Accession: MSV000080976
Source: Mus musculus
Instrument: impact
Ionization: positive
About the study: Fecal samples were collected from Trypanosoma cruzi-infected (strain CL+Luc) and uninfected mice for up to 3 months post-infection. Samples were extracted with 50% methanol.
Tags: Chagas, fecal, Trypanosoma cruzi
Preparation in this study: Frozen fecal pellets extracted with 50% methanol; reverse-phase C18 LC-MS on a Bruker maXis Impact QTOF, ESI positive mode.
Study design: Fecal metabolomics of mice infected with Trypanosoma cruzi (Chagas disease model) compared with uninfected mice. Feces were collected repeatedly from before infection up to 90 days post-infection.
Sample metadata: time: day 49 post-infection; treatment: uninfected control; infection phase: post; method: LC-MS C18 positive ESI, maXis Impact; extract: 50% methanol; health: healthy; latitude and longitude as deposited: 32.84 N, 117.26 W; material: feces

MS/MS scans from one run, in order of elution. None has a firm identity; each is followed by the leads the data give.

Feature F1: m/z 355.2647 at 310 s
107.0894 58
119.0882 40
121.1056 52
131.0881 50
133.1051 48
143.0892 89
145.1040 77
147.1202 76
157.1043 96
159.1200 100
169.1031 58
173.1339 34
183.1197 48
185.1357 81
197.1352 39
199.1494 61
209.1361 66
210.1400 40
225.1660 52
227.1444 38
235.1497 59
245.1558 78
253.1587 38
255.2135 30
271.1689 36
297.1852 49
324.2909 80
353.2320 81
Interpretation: The ion is C24H35O2+. Some main peaks are unassigned, so the spectrum may be mixed.

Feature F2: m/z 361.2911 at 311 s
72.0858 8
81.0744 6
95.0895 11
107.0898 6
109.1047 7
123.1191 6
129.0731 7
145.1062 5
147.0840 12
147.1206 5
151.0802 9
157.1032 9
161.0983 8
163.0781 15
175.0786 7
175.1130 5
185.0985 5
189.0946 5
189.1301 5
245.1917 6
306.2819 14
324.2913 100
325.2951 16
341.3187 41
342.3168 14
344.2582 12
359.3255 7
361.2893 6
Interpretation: Low-mass fragments fit 157.1032 C12H13+, 123.1191 C9H15+.

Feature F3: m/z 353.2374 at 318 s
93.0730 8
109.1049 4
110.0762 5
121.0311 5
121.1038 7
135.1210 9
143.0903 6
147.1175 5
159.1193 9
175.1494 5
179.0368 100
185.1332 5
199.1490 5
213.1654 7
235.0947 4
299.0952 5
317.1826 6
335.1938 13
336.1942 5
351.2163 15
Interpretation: Tentative composition C20H33O5+. This scan alone may not settle the call. Some main peaks are unassigned, so the spectrum may be mixed.

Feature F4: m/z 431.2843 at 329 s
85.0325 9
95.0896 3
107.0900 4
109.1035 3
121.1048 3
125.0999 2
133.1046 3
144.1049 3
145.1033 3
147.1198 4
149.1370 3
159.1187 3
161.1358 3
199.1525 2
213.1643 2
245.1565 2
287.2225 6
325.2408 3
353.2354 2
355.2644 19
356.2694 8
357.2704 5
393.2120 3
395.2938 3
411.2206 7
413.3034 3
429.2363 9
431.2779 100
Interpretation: Neutral losses: C6H6 to 353.2354. Low-mass fragments fit 159.1187 C12H15+.

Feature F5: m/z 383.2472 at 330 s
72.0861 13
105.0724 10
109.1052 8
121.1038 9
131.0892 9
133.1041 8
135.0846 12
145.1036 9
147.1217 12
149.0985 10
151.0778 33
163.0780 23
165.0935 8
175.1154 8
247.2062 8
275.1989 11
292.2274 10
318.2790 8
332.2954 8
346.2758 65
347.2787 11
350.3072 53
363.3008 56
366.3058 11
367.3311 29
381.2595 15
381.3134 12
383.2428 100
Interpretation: No confident match or formula.

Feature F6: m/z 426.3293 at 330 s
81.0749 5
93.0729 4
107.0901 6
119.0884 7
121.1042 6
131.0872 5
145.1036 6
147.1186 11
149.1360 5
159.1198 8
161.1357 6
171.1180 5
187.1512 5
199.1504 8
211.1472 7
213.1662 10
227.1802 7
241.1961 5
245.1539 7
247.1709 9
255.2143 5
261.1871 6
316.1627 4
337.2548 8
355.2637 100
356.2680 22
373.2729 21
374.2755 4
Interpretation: Low-mass fragments fit 171.1180 C13H15+, 147.1186 C11H15+.

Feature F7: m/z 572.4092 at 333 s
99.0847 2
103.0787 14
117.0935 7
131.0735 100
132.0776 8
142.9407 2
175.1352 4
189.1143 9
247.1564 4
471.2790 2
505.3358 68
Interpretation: Formula candidates: C33H54N3O5+ (69% of fragment height).

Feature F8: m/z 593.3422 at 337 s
124.0792 6
180.1043 100 C10H14NO2+
181.1076 11
303.1717 43 C17H23N2O3+
304.1747 9
343.1659 9
344.1725 6
345.1782 2
468.2487 5 C26H34N3O5+ (loss of C7H11NO)
470.2638 3
Interpretation: [M+H]+ of C33H44N4O6; best candidate, uncertain: Urobilinogen, CCC1=C(C)C(Cc2[nH]c(Cc3[nH]c(CC4NC(=O)C(C)=C4CC)c(C)c3CCC(=O)O)c(CCC(=O)O)c2C)NC1=O.
Candidates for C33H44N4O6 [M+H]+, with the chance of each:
- Urobilinogen, CCC1=C(C)C(Cc2[nH]c(Cc3[nH]c(CC4NC(=O)C(C)=C4CC)c(C)c3CCC(=O)O)c(CCC(=O)O)c2C)NC1=O, p=0.65
- CCC1=C(C)C(Cc2[nH]c(Cc3[nH]c(CC4NC(=O)C(CC)=C4C)c(C)c3CCC(=O)O)c(CCC(=O)O)c2C)NC1=O, p=0.06
- other, p=0.29
